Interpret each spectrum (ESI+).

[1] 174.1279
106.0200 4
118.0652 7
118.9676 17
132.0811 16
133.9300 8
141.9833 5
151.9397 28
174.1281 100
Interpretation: Tentative composition C12H16N+. This scan alone may not settle the call. Eluted at 3.2 min.

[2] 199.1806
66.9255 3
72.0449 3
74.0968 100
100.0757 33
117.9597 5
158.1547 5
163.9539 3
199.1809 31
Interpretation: Ion C11H23N2O+, likely [M+H]+ of C11H22N2O; structure open. Eluted at 3.1 min.
Peak assignments: 199.1809 C11H23N2O+ precursor; 158.1547 C9H20NO+ (loss of C2H3N); 100.0757 C5H10NO+ (loss of C6H13N); 74.0968 C4H12N+
Structure candidates for C11H22N2O [M+H]+, most likely first: 3-cyclohexyl-1,1-diethylurea, CCN(CC)C(=O)NC1CCCCC1: 19%; none of these: 81%

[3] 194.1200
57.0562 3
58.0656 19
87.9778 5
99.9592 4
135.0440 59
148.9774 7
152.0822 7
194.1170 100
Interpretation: Ion C11H16NO2+, likely [M+H]+ of C11H15NO2; structure open. Eluted at 3.5 min.
Peak assignments: 194.1170 C11H16NO2+ precursor; 152.0822 C9H12O2+•; 135.0440 C8H7O2+ (loss of C3H9N); 58.0656 C3H8N+
Structure candidates for C11H15NO2 [M+H]+, most likely first: Butyl 4-aminobenzoate, CCCCOC(=O)c1ccc(N)cc1: 17%; pentyl pyridine-4-carboxylate, CCCCCOC(=O)c1ccncc1: 4%; none of these: 79%

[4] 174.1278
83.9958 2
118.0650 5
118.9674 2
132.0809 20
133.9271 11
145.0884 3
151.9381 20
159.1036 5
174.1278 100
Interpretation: Tentatively 2,2,4-Trimethyl-1,2-dihydroquinoline, CC1=CC(C)(C)Nc2ccccc21 or a related isomer (C12H15N, [M+H]+). Eluted at 2.7 min.

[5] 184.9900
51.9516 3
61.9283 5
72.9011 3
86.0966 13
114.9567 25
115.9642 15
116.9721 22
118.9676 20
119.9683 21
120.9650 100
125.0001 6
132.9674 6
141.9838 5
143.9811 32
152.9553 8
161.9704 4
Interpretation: Reads as inorganic or metal-containing ion. Eluted at 3.2 min.

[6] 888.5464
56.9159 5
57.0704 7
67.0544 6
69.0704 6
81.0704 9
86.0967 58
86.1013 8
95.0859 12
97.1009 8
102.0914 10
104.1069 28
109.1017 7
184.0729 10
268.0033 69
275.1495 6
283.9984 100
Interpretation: Not annotated. Eluted at 2.6 min.

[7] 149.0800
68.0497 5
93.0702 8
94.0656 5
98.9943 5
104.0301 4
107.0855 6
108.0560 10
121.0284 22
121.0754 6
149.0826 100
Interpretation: Not annotated. Eluted at 3.1 min.

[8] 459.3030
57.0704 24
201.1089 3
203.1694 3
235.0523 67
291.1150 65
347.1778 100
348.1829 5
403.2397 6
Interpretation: Ion C28H44O3P+, likely [M+H]+ of C28H43O3P; structure open. Likely class: Benzene and substituted derivatives. Eluted at 2.9 min.
Peak assignments: 403.2397 C24H36O3P+ (loss of C4H8); 347.1778 C20H28O3P+; 291.1150 C16H20O3P+; 235.0523 C12H12O3P+; 57.0704 C4H9+
Structure candidates for C28H43O3P [M+H]+, most likely first: bis(2,4-ditert-butylphenyl) hydrogen phosphite, CC(C)(C)c1ccc(OP(O)Oc2ccc(C(C)(C)C)cc2C(C)(C)C)c(C(C)(C)C)c1: 30%; bis(3,5-ditert-butylphenyl) hydrogen phosphite, CC(C)(C)c1cc(OP(O)Oc2cc(C(C)(C)C)cc(C(C)(C)C)c2)cc(C(C)(C)C)c1: 3%; bis(3,4-ditert-butylphenyl) hydrogen phosphite, CC(C)(C)c1ccc(OP(O)Oc2ccc(C(C)(C)C)c(C(C)(C)C)c2)cc1C(C)(C)C: 3%; none of these: 64%

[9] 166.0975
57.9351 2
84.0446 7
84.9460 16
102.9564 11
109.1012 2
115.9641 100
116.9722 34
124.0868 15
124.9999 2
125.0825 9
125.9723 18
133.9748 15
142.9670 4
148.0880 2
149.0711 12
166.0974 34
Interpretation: Tentative composition C8H12N3O+. This spectrum alone may not be enough to confirm it. Much of the strong signal is not assigned to this ion. Eluted at 2.8 min.

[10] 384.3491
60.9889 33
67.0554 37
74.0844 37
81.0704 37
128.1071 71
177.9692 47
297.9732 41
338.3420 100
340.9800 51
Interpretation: Tentative composition C23H46NO3+. This scan alone may not settle the call. Eluted at 2.8 min.

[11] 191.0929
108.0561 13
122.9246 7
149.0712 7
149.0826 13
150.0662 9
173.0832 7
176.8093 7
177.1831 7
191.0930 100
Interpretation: Tentative composition C9H11N4O+. Eluted at 3.0 min.
Peak assignments: 191.0930 C9H11N4O+ precursor; 150.0662 C7H8N3O+ (loss of C2H3N); 149.0826 C7H9N4+ (loss of C2H2O); 149.0712 C8H9N2O+ (loss of CH2N2); 108.0561 C5H6N3+ (loss of C4H5NO)

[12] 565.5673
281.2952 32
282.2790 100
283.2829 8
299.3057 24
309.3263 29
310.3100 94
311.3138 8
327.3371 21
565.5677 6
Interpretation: Tentatively N-[2-(hexadecanoylamino)ethyl]octadecanamide, CCCCCCCCCCCCCCCCCC(=O)NCCNC(=O)CCCCCCCCCCCCCCC or a related isomer (C36H72N2O2, [M+H]+). Eluted at 3.2 min.
Peak assignments: 565.5677 C36H73N2O2+ precursor; 327.3371 C20H43N2O+; 310.3100 C20H40NO+; 309.3263 C20H41N2+; 299.3057 C18H39N2O+; 282.2790 C18H36NO+; 281.2952 C18H37N2+
Structure candidates for C36H72N2O2 [M+H]+, most likely first: N-[2-(hexadecanoylamino)ethyl]octadecanamide, CCCCCCCCCCCCCCCCCC(=O)NCCNC(=O)CCCCCCCCCCCCCCC: 43%; none of these: 57%

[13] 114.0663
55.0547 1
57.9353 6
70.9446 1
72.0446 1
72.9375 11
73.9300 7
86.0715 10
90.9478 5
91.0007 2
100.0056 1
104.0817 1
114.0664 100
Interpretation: The ion is C4H8N3O+. Eluted at 3.4 min.

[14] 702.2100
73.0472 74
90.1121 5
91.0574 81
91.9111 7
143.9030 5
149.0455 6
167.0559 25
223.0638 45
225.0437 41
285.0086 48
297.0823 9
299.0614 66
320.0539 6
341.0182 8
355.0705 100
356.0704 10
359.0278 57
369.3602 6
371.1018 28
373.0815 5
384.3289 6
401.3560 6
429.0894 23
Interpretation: Reads as siloxane background ion. Eluted at 3.0 min.

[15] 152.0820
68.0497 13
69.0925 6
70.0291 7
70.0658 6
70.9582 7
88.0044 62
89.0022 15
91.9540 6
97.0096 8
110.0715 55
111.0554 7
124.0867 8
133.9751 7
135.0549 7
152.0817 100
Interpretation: Tentative composition C7H10N3O+. This scan alone may not settle the call. Eluted at 3.0 min.
Peak assignments: 152.0817 C7H10N3O+ precursor; 135.0549 C7H7N2O+ (loss of NH3); 124.0867 C6H10N3+ (loss of CO); 111.0554 C5H7N2O+ (loss of C2H3N); 110.0715 C5H8N3+ (loss of C2H2O); 70.0658 C4H8N+ (loss of C3H2N2O); 70.0291 C3H4NO+ (loss of C4H6N2); 68.0497 C4H6N+ (loss of C3H4N2O)
Structure candidates for C7H11N3O2 [M+H-H2O]+, most likely first: 1-Methyl-L-histidine, Cn1cnc(CC(N)C(=O)O)c1: 13%; 3-amino-4-(1H-imidazol-5-yl)butanoic acid, NC(CC(=O)O)Cc1cnc[nH]1: 4%; none of these: 83%

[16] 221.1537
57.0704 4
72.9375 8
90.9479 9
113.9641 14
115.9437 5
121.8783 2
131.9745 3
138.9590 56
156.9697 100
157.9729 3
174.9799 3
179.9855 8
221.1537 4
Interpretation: Tentative composition C14H21O2+. This spectrum alone may not be enough to confirm it. Much of the strong signal is not assigned to this ion. Eluted at 2.5 min.

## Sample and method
Instrument: Q Exactive
Run type: blank
Study: ABX 3D Mouse Plates 22-28
